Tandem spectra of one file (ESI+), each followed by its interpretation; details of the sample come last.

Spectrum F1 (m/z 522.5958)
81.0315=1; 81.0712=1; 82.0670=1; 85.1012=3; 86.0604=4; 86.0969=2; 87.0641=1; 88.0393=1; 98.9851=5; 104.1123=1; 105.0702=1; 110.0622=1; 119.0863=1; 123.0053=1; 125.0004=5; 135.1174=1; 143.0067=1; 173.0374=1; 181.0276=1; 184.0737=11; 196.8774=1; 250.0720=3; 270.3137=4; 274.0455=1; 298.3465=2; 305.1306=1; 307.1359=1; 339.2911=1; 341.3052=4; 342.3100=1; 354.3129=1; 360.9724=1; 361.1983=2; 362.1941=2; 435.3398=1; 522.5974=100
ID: Low-mass fragments fit 135.1174 C10H15+, 88.0393 C3H6NO2+, 86.0969 C5H12N+, 86.0604 C4H8NO+, 85.1012 C6H13+, 82.0670 C5H8N+, 81.0712 C6H9+. No confident formula. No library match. Retention time: 4.8 min.

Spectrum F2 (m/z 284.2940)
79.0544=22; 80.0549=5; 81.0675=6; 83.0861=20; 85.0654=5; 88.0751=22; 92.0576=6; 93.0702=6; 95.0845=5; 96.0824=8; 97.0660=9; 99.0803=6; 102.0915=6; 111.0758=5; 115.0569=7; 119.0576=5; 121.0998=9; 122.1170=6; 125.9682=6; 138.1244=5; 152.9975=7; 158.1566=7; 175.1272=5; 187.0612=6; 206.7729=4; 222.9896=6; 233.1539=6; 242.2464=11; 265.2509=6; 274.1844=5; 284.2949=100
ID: Tentative composition C18H38NO+. Retention time: 4.3 min.
Annotated peaks: 284.2949 precursor | 242.2464 C15H32NO+ (C3H6 lost) | 121.0998 C9H13+ | 102.0915 C5H12NO+ | 99.0803 C6H11O+ | 97.0660 C6H9O+ | 96.0824 C6H10N+ | 95.0845 C7H11+ | 93.0702 C7H9+ | 88.0751 C4H10NO+ | 85.0654 C5H9O+ | 83.0861 C6H11+ | 79.0544 C6H7+

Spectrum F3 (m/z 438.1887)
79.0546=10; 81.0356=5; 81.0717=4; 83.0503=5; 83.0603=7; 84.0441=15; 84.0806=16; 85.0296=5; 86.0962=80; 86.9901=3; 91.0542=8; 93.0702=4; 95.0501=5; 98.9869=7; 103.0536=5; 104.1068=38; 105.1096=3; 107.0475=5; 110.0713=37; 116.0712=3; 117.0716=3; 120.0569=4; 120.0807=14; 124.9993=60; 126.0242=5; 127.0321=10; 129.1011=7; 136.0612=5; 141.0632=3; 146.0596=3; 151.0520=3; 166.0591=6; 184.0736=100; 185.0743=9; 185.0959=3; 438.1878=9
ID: A weak lead: LPC 10:3;O2, C18H32NO9P, [M+H]+. Retention time: 2.4 min.
Annotated peaks: 438.1878 precursor | 136.0612 C4H10NO4+ | 124.9993 C2H6O4P+ | 120.0807 C8H10N+ | 107.0475 C7H7O+ | 104.1068 C5H14NO+ | 103.0536 C8H7+ | 95.0501 C6H7O+ | 93.0702 C7H9+ | 91.0542 C7H7+ | 86.0962 C5H12N+ | 85.0296 C4H5O2+ | 84.0806 C5H10N+ | 84.0441 C4H6NO+ | 83.0503 C5H7O+ | 81.0717 C6H9+ | 79.0546 C6H7+

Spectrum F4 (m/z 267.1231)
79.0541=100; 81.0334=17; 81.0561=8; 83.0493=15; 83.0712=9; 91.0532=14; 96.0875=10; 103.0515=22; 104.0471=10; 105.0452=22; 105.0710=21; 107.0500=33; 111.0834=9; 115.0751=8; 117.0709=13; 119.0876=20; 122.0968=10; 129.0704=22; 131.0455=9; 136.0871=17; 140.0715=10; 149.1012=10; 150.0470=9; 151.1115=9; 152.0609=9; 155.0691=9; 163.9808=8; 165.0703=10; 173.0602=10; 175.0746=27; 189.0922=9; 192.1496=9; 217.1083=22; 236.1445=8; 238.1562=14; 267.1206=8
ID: Tentative composition C14H19O5+. Retention time: 2.5 min.
Ranked candidates for C14H18O5 [M+H]+: C=C1C(=O)CC2CC(C(=O)OC)(C(=O)OC)CCC12, p=4% | COC(=O)C1(C(=O)OC)CC2CC(=O)C=C(C)C2C1, p=4% | CC=C1C(=O)CC2CC(C(=O)OC)(C(=O)OC)CC12, p=3% | none of these, p=89%
Annotated peaks: 267.1206 precursor | 217.1083 C10H17O5+ (C4H2 lost) | 189.0922 C12H13O2+ (C2H6O3 lost) | 175.0746 C11H11O2+ (C3H8O3 lost) | 173.0602 C11H9O2+ (C3H10O3 lost) | 165.0703 C13H9+ | 155.0691 C8H11O3+ | 151.1115 C10H15O+ | 129.0704 C10H9+ | 117.0709 C9H9+ | 115.0751 C6H11O2+ | 107.0500 C7H7O+ | 105.0710 C8H9+ | 91.0532 C7H7+ | 83.0493 C5H7O+ | 81.0334 C5H5O+ | 79.0541 C6H7+

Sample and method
Sample origin: Mus musculus
Instrument: maXis
Health: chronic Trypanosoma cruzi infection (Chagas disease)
Material: heart tissue
Study: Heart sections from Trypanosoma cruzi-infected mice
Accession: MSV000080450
